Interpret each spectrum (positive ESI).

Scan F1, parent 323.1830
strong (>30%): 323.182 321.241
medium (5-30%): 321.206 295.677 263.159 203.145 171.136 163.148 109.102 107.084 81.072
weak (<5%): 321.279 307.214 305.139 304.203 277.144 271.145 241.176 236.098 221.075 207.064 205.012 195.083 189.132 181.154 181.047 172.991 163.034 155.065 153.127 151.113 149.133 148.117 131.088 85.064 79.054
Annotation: Tentative composition C16H28NaO5+. This scan alone may not settle the call. Elutes at 3.9 min.

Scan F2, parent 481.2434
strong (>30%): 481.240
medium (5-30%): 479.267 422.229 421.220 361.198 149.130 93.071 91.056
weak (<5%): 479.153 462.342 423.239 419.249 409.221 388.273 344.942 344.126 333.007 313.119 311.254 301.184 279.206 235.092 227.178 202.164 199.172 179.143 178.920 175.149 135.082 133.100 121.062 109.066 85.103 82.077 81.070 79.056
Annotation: Neutral losses: C2H4O2 to 421.220. Small ions: 133.100 C10H13+, 81.070 C6H9+. Elutes at 3.9 min.

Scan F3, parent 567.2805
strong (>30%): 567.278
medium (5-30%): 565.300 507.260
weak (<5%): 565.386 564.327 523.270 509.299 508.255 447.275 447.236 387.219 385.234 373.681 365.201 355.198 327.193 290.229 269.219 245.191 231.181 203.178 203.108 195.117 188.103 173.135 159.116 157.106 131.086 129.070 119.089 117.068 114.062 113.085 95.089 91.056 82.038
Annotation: Tentative composition C27H44NaO11+. This scan alone may not settle the call. Elutes at 3.9 min.

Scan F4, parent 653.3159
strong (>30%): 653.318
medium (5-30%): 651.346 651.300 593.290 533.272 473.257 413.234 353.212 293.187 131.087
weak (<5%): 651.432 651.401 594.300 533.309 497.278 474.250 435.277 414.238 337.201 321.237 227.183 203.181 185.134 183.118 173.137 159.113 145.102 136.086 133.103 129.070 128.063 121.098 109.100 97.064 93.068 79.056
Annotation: Tentative composition C31H50NaO13+. Elutes at 3.9 min.

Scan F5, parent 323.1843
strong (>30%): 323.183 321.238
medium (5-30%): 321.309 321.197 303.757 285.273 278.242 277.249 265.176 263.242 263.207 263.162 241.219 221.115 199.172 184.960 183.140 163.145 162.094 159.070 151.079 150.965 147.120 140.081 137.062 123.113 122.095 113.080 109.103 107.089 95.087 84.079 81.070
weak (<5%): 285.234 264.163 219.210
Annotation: Neutral losses: C2H4O2 to 263.162. Small ions: 140.081 C6H10N3O+, 81.070 C6H9+. Elutes at 3.9 min.

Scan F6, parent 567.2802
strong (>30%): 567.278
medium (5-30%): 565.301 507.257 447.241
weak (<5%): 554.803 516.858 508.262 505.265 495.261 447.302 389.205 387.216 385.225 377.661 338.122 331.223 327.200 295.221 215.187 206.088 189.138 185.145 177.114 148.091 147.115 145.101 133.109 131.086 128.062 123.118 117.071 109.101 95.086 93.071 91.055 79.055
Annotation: Tentative composition C27H44NaO11+. This scan alone may not settle the call. Elutes at 3.9 min.

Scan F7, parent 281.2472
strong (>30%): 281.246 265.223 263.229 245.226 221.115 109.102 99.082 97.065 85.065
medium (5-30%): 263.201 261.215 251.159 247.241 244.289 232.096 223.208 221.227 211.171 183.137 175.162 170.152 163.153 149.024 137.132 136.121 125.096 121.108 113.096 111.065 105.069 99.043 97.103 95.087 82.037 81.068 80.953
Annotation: Composition C18H33O2+; not identified further. Elutes at 3.9 min.

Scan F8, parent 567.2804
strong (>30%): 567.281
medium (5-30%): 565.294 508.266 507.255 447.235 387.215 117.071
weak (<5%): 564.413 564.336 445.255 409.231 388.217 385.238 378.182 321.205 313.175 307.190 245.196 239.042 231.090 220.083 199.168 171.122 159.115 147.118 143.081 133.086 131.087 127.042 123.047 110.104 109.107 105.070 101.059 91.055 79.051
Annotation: Tentative composition C27H44NaO11+. This scan alone may not settle the call. Elutes at 3.9 min.

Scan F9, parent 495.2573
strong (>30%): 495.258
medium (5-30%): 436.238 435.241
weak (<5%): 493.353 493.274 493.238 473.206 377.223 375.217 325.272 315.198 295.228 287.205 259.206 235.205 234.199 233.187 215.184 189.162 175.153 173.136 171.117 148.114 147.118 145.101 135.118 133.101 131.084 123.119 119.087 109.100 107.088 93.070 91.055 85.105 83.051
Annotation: Tentative composition C24H40NaO9+. This scan alone may not settle the call. Elutes at 3.9 min.

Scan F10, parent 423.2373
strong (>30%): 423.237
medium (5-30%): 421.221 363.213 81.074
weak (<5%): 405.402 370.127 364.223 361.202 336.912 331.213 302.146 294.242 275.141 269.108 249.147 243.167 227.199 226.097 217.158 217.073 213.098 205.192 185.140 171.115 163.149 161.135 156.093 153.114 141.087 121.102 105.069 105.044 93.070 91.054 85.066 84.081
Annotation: Small ions: 163.149 C12H19+, 121.102 C9H13+, 93.070 C7H9+, 91.054 C7H7+, 85.066 C5H9O+, 84.081 C5H10N+. Often a marker: 91.054 (benzyl or tropylium), 84.081 (lysine or pipecolate immonium); isomers are possible. Elutes at 4.0 min.

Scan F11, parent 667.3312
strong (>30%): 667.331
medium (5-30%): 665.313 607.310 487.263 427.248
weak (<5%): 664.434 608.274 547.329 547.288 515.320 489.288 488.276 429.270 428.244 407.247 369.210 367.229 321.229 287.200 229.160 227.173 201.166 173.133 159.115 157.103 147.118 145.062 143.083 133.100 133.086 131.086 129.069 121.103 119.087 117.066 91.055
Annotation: Neutral losses: C2H4O2 to 607.310. Small ions: 173.133 C13H17+, 133.086 C6H13O3+, 131.086 C10H11+, 129.069 C10H9+, 117.066 C4H9N2O2+. Elutes at 4.0 min.

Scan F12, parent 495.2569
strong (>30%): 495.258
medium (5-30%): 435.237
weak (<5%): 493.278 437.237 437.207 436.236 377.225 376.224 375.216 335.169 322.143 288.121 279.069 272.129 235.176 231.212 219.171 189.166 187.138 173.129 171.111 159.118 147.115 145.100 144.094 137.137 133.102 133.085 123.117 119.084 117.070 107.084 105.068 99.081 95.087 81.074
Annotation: Tentative composition C24H40NaO9+. Elutes at 4.0 min.

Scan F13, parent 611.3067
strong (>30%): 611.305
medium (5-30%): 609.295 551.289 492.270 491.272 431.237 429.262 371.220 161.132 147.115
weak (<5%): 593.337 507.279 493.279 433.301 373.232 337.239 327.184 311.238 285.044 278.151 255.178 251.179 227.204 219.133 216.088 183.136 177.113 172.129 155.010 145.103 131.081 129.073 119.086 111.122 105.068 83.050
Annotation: Small ions: 161.132 C12H17+, 131.081 C5H11N2O2+, 119.086 C9H11+. Elutes at 4.0 min.

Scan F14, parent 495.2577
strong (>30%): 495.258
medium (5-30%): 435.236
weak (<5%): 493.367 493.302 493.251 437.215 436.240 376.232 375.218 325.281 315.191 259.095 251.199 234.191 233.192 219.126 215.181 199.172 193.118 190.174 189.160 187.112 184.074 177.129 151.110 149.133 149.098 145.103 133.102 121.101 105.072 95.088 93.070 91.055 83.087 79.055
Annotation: Tentative composition C24H40NaO9+. Elutes at 4.0 min.

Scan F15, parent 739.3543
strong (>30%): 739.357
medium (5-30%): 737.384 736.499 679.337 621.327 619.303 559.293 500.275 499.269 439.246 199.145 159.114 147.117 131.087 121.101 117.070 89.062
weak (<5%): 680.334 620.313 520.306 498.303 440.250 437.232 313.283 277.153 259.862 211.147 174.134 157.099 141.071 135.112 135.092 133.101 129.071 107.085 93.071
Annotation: Neutral losses: C6H12O6 to 559.293. Small ions: 174.134 C6H16N5O+, 147.117 C11H15+, 135.112 C5H15N2O2+, 133.101 C10H13+, 129.071 C10H9+, 121.101 C9H13+, 117.070 C9H9+, 93.071 C7H9+. Elutes at 4.0 min.

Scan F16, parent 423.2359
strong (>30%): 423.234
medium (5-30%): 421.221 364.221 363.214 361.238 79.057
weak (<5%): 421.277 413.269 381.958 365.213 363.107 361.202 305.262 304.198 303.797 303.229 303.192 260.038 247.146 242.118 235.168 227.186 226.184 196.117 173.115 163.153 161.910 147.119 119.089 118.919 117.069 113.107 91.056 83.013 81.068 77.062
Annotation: Tentative composition C21H36NaO7+. Elutes at 4.0 min.

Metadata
Mass spectrometer: maXis
Method: RP C18 LC-MS/MS positive, maXis qTOF
Run type: blank
Dataset: AMG 500 antibiotics 09222016
